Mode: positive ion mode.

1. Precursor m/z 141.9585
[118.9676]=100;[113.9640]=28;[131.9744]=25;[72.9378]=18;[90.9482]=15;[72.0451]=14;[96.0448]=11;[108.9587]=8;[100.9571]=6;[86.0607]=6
Likely chromium adduct ion: CrC2H4NO3+. Confidence 0.67. Elutes at 10.6 min.

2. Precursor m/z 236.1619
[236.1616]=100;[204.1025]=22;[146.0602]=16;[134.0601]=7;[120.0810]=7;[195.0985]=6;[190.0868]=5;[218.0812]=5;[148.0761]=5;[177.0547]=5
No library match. No formula scored well. Elutes at 10.6 min.

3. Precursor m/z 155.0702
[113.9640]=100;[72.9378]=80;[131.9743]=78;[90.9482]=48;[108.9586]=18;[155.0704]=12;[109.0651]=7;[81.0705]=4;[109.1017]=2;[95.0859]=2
Ion formula C8H11O3+; adduct and structure open. Some main peaks are unassigned, so the spectrum may be mixed. Elutes at 10.8 min.

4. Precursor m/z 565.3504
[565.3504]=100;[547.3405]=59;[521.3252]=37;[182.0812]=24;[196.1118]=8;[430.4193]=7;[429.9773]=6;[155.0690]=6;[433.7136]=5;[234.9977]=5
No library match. No formula scored well. Mass differences fit H2O to 547.3405. Elutes at 10.8 min.

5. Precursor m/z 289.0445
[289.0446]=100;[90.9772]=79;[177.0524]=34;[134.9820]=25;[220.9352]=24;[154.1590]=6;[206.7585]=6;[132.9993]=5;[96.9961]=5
Likely inorganic or metal-containing ion. Confidence 0.80. Elutes at 10.9 min.

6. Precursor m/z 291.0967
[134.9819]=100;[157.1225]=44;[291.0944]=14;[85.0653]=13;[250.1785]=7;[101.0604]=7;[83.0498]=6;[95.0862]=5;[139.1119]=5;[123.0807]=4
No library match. Formula candidates: C10H21NaO6P+ (82% of fragment height). Small ions: 101.0604 C5H9O2+, 85.0653 C5H9O+, 83.0498 C5H7O+. Elutes at 10.9 min.

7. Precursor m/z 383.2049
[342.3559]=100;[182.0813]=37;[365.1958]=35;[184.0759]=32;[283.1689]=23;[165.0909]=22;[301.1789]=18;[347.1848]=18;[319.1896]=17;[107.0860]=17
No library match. No formula scored well. Mass differences fit H2O to 365.1958, 2 H2O to 347.1848, CH2O2 + H2O to 319.1896. Small ions: 107.0860 C8H11+. Elutes at 11.1 min.

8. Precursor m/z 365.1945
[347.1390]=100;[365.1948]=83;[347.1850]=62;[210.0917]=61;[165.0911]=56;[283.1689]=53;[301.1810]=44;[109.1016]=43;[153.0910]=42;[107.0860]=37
Tentative composition C20H29O6+. Confidence 0.83. Elutes at 11.3 min.
Peaks: 107.0860 C8H11+ | 109.1016 C8H13+ | 153.0910 C9H13O2+ | 165.0911 C10H13O2+ | 301.1810 C19H25O3+ (loss of CH2O2 + H2O) | 347.1850 C20H27O5+ (loss of H2O) | 365.1948 C20H29O6+ (precursor)

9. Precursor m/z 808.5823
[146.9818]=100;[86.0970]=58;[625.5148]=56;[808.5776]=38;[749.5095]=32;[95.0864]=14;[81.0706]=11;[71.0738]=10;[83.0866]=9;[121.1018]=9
Ion C44H84NNaO8P+, likely [M+Na]+ of C44H84NO8P; structure open. Likely class: Glycerophospholipids. Confidence 0.71. Elutes at 11.3 min.
Peaks: 81.0706 C6H9+ | 83.0866 C6H11+ | 86.0970 C5H12N+ | 95.0864 C7H11+ | 121.1018 C9H13+ | 146.9818 C2H5NaO4P+ | 749.5095 C41H75NaO8P+ (loss of C3H9N) | 808.5776 C44H84NNaO8P+ (precursor)

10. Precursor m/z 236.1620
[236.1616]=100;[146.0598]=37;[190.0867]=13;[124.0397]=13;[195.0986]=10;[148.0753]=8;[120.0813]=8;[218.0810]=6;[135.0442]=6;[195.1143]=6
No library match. No formula scored well. Elutes at 11.4 min.

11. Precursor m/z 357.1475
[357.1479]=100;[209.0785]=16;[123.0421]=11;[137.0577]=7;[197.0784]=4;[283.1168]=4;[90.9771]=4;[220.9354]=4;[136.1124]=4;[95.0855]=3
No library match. No formula scored well. Small ions: 136.1124 C9H14N+, 95.0855 C7H11+. Elutes at 11.5 min.

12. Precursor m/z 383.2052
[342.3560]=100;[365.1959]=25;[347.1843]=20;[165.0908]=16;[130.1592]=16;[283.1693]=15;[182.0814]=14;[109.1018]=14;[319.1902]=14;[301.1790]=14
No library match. No formula scored well. Mass differences fit H2O to 365.1959, 2 H2O to 347.1843, CH2O2 + H2O to 319.1902. Small ions: 130.1592 C8H20N+, 109.1018 C8H13+. Elutes at 11.5 min.

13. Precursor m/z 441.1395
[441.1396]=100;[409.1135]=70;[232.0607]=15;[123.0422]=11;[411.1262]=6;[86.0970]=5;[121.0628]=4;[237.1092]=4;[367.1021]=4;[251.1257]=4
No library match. Formula candidates: C17H27N2NaO8P+ (77% of fragment height). Mass differences fit CH4O to 409.1135. Small ions: 86.0970 C5H12N+. Elutes at 11.8 min.

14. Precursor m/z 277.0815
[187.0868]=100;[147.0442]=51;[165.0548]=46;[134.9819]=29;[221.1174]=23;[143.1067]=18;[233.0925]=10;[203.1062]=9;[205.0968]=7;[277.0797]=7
Ion C9H19NaO6P+, likely [M+Na]+ of C9H19O6P; structure open. A better scan would help confirm this. Confidence 0.74. Elutes at 11.8 min.
Peaks: 134.9819 CH5NaO4P+ | 143.1067 C8H15O2+ | 147.0442 C9H7O2+ | 165.0548 C9H9O3+ | 205.0968 C7H19NaO3P+ (loss of C2O3) | 233.0925 C8H19NaO4P+ (loss of CO2) | 277.0797 C9H19NaO6P+ (precursor)

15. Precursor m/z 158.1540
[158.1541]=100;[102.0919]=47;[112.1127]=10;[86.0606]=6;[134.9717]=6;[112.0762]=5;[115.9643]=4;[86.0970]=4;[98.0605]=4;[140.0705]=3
Ion C9H20NO+, likely [M+H]+ of C9H19NO; structure open. Confidence 0.84. Elutes at 11.9 min.
Peaks: 86.0606 C4H8NO+ (loss of C5H12) | 86.0970 C5H12N+ (loss of C4H8O) | 102.0919 C5H12NO+ (loss of C4H8) | 112.1127 C7H14N+ (loss of C2H6O) | 158.1541 C9H20NO+ (precursor)

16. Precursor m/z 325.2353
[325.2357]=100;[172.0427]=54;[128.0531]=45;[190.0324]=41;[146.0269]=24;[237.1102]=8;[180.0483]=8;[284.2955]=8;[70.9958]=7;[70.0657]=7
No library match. No formula scored well. Small ions: 70.0657 C4H8N+. Elutes at 12.0 min.

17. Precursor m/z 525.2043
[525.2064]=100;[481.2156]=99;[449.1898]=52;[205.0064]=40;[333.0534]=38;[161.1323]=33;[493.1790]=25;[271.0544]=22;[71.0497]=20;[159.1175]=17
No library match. No formula scored well. Mass differences fit CH4O to 493.1790, CO2 to 481.2156. Small ions: 161.1323 C12H17+, 159.1175 C12H15+, 71.0497 C4H7O+. Elutes at 12.1 min.

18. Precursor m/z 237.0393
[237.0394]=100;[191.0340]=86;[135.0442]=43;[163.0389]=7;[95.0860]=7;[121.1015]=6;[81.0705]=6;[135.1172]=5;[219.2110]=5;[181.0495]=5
Tentatively 6-Methoxy-8-hydroxyisocoumarin-3-carboxylic acid, COc1cc(O)c2c(=O)oc(C(=O)O)cc2c1 or a related isomer (C11H8O6, [M+H]+). Confidence 0.50. Elutes at 12.2 min.
Chance of each structure for C11H8O6 [M+H]+: 6-Methoxy-8-hydroxyisocoumarin-3-carboxylic acid, COc1cc(O)c2c(=O)oc(C(=O)O)cc2c1, p=0.22 | none of these, p=0.78
Peaks: 135.0442 C8H7O2+ | 163.0389 C9H7O3+ (loss of C2H2O3) | 181.0495 C9H9O4+ (loss of C2O2) | 191.0340 C10H7O4+ (loss of CH2O2) | 237.0394 C11H9O6+ (precursor)

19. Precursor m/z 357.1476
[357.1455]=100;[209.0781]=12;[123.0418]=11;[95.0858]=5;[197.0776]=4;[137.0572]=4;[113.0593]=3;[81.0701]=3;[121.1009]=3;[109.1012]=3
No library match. No formula scored well. Small ions: 121.1009 C9H13+, 109.1012 C8H13+, 95.0858 C7H11+, 81.0701 C6H9+. Elutes at 12.3 min.

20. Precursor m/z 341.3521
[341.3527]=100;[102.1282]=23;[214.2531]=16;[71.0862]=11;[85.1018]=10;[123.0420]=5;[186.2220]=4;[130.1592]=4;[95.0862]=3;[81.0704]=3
Tentative composition C21H45N2O+. Confidence 0.87. Elutes at 12.3 min.
Peaks: 71.0862 C5H11+ | 81.0704 C6H9+ | 85.1018 C6H13+ | 95.0862 C7H11+ | 102.1282 C6H16N+ | 130.1592 C8H20N+ | 186.2220 C12H28N+ | 214.2531 C14H32N+ | 341.3527 C21H45N2O+ (precursor)

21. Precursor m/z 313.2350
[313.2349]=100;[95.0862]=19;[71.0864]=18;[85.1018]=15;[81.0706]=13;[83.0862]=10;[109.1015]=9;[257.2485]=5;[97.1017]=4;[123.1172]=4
Ion C16H34NaO4+, likely [M+Na]+ of C16H34O4; structure open. This ion alone may not settle the call. Confidence 0.85. Elutes at 12.4 min.
Peaks: 71.0864 C5H11+ | 81.0706 C6H9+ | 83.0862 C6H11+ | 85.1018 C6H13+ | 95.0862 C7H11+ | 97.1017 C7H13+ | 109.1015 C8H13+ | 123.1172 C9H15+ | 313.2349 C16H34NaO4+ (precursor)

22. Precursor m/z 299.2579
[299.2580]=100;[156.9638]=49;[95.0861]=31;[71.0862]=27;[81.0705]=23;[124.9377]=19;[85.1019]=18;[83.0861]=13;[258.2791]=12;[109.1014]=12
Ion formula C18H35O3+; adduct and structure open. Confidence 0.97. Elutes at 12.5 min.
Peaks: 71.0862 C5H11+ | 81.0705 C6H9+ | 83.0861 C6H11+ | 85.1019 C6H13+ | 95.0861 C7H11+ | 109.1014 C8H13+ | 299.2580 C18H35O3+ (precursor)

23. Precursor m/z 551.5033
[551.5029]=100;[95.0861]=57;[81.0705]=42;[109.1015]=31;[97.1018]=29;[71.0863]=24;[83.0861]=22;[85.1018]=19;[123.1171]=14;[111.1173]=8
Tentative composition C35H67O4+. Confidence 0.70. Elutes at 12.8 min.
Peaks: 71.0863 C5H11+ | 81.0705 C6H9+ | 83.0861 C6H11+ | 85.1018 C6H13+ | 95.0861 C7H11+ | 97.1018 C7H13+ | 109.1015 C8H13+ | 111.1173 C8H15+ | 123.1171 C9H15+ | 551.5029 C35H67O4+ (precursor)

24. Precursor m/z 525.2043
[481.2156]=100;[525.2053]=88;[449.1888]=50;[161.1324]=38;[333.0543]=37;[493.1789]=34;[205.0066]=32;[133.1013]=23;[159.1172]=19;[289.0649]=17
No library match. No formula scored well. Mass differences fit CH4O to 493.1789, CO2 to 481.2156. Small ions: 161.1324 C12H17+, 159.1172 C12H15+, 133.1013 C10H13+. Elutes at 12.9 min.

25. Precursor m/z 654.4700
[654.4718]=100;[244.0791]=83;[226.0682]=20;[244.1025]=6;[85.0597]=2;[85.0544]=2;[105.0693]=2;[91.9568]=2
Tentative composition C38H65NNaO6+. Confidence 0.69. Elutes at 13.0 min.
Peaks: 226.0682 C8H13NNaO5+ | 244.0791 C8H15NNaO6+ | 654.4718 C38H65NNaO6+ (precursor)

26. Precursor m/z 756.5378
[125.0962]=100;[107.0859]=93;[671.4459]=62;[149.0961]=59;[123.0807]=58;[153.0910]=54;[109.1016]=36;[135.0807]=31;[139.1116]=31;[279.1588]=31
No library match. No formula scored well. Small ions: 149.0961 C10H13O+, 139.1116 C9H15O+, 135.0807 C9H11O+, 125.0962 C8H13O+, 123.0807 C8H11O+, 109.1016 C8H13+, 107.0859 C8H11+. Elutes at 13.1 min.

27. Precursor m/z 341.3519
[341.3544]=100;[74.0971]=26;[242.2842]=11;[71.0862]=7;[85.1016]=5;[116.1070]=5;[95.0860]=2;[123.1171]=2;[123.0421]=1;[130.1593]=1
Ion C21H45N2O+, likely [M+H]+ of C21H44N2O; structure open. Confidence 0.89. Elutes at 13.4 min.
Peaks: 71.0862 C5H11+ | 74.0971 C4H12N+ | 85.1016 C6H13+ | 95.0860 C7H11+ | 116.1070 C6H14NO+ | 123.1171 C9H15+ | 130.1593 C8H20N+ | 242.2842 C16H36N+ (loss of C5H9NO) | 341.3544 C21H45N2O+ (precursor)

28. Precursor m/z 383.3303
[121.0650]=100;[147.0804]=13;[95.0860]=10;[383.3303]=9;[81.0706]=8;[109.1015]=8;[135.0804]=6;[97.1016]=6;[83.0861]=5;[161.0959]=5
Tentative composition C27H43O+. A better scan would help confirm this. Confidence 0.60. Elutes at 13.7 min.
Peaks: 81.0706 C6H9+ | 83.0861 C6H11+ | 95.0860 C7H11+ | 97.1016 C7H13+ | 109.1015 C8H13+ | 121.0650 C8H9O+ | 135.0804 C9H11O+ | 147.0804 C10H11O+ | 161.0959 C11H13O+ | 383.3303 C27H43O+ (precursor)

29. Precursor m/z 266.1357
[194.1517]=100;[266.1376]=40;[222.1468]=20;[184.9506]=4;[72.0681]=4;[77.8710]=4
Tentative composition C12H21NNaO4+. Likely class: Carboxylic acids and derivatives. Confidence 0.89. Elutes at 13.7 min.
Peaks: 194.1517 C10H21NNaO+ (loss of C2O3) | 222.1468 C11H21NNaO2+ (loss of CO2) | 266.1376 C12H21NNaO4+ (precursor)

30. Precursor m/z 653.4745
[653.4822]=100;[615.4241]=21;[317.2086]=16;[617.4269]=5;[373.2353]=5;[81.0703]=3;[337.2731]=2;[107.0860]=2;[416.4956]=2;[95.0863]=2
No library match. No formula scored well. Small ions: 107.0860 C8H11+, 95.0863 C7H11+, 81.0703 C6H9+. Elutes at 13.7 min.

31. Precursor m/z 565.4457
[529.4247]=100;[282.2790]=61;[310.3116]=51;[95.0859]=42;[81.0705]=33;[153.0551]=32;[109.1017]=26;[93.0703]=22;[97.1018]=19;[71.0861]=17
Tentative composition C34H61O6+. Confidence 0.69. Elutes at 13.8 min.
Peaks: 71.0861 C5H11+ | 81.0705 C6H9+ | 93.0703 C7H9+ | 95.0859 C7H11+ | 97.1018 C7H13+ | 109.1017 C8H13+ | 153.0551 C8H9O3+ | 529.4247 C34H57O4+ (loss of 2 H2O)

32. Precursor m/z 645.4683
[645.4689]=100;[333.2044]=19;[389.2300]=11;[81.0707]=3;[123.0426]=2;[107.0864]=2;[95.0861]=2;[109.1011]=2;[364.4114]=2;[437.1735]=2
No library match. No formula scored well. Small ions: 109.1011 C8H13+, 95.0861 C7H11+. Elutes at 14.1 min.

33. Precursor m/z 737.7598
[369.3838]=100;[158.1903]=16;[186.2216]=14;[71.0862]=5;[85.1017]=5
Tentatively 1-decyl-3-dodecylurea, CCCCCCCCCCCCNC(=O)NCCCCCCCCCC or a related isomer (C23H48N2O, [2M+H]+). This ion alone may not settle the call. Confidence 0.64. Elutes at 14.2 min.
Peaks: 71.0862 C5H11+ | 85.1017 C6H13+ | 158.1903 C10H24N+ | 186.2216 C12H28N+ | 369.3838 C23H49N2O+

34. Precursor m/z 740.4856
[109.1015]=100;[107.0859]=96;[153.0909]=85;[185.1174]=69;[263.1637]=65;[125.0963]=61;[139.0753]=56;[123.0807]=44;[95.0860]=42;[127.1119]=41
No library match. No formula scored well. Small ions: 127.1119 C8H15O+, 125.0963 C8H13O+, 123.0807 C8H11O+, 109.1015 C8H13+, 107.0859 C8H11+, 95.0860 C7H11+. Elutes at 14.2 min.

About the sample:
MS platform: Q Exactive
Study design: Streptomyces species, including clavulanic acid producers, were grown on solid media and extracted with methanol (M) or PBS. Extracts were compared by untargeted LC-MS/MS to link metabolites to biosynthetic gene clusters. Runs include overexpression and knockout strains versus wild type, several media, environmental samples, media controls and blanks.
Run type: blank
Dataset: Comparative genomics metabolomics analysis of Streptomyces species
